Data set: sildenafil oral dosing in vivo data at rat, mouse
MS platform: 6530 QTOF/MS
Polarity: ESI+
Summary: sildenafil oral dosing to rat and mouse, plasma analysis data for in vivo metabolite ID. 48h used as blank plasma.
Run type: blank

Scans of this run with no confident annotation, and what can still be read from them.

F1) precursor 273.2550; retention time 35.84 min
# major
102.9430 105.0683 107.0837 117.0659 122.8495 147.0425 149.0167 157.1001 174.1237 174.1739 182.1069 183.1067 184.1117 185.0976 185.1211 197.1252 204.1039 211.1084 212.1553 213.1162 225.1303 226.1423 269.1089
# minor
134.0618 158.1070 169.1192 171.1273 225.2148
Fragments with one fitting formula: 117.0659 C4H9N2O2+. Formula: undetermined. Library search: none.

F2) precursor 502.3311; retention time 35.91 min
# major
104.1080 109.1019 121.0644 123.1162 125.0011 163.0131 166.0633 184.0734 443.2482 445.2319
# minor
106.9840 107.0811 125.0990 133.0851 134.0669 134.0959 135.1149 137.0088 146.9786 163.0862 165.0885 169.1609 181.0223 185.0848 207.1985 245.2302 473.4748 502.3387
Fragments with one fitting formula: 134.0959 C9H12N+, 123.1162 C9H15+, 121.0644 C8H9O+, 107.0811 C3H11N2O2+. Formula: undetermined. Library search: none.

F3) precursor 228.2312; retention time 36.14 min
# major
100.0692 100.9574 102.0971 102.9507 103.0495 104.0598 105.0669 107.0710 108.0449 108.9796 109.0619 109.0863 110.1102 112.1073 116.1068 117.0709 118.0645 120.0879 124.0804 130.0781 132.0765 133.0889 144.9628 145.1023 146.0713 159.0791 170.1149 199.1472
Fragments with one fitting formula: 116.1068 C6H14NO+. Formula: undetermined. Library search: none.
